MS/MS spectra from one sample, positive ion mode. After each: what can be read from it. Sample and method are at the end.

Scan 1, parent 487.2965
ms2 = [(319.1094,17,"C17H20O4P+ loss of C12H24"),(375.1724,100,"C21H28O4P+ loss of C8H16"),(431.2346,15,"C25H36O4P+ loss of C4H8")]
Result: Tentatively CC(C)(C)c1cc2c(c(C(C)(C)C)c1)OP(=O)(O)Oc1c(cc(C(C)(C)C)cc1C(C)(C)C)C2 (C29H43O4P, [M+H]+). Likely class: Organic phosphoric acids and derivatives. Retention time: 361 s.
Structure candidates for C29H43O4P [M+H]+, most likely first: CC(C)(C)c1cc2c(c(C(C)(C)C)c1)OP(=O)(O)Oc1c(cc(C(C)(C)C)cc1C(C)(C)C)C2 (0.54); CC(C)(C)c1ccc2c(C(C)(C)C)c1Cc1c(C(C)(C)C)ccc(c1C(C)(C)C)OP(=O)(O)O2 (0.04); COP1(=O)Oc2c(cc(C(C)(C)C)cc2C(C)(C)C)-c2cc(C(C)(C)C)cc(C(C)(C)C)c2O1 (0.04); CC(C)(C)c1cc2c(c(C(C)(C)C)c1)Cc1c(cc(C(C)(C)C)cc1C(C)(C)C)OP(=O)(O)O2 (0.04); not listed (0.34)

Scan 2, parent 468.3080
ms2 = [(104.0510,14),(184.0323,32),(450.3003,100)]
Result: Ion formula C22H47NO7P+; adduct and structure open. A better scan would help confirm this. Retention time: 370 s.

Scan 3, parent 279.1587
ms2 = [(95.0856,3),(109.1011,3),(149.0235,100,"C8H5O3+ loss of C8H18O"),(229.9237,4),(239.9241,2),(279.1562,2,"C16H23O4+ (precursor)")]
Result: Ion C16H23O4+, likely [M+H]+ of C16H22O4; structure open. Likely class: Benzene and substituted derivatives. Retention time: 363 s.
Structure candidates for C16H22O4 [M+H]+, most likely first: Dibutyl phthalate, CCCCOC(=O)c1ccccc1C(=O)OCCCC (0.30); Diisobutyl phthalate, CC(C)COC(=O)c1ccccc1C(=O)OCC(C)C (0.08); MEHP, CCCCC(CC)COC(=O)c1ccccc1C(=O)O (0.05); Octyl hydrogen phthalate, CCCCCCCCOC(=O)c1ccccc1C(=O)O (0.05); not listed (0.52)

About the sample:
Mass spectrometer: LTQ Velos ETD
Method: LC-MS/MS lipidomics positive mode
Run type: pooled QC
Dataset: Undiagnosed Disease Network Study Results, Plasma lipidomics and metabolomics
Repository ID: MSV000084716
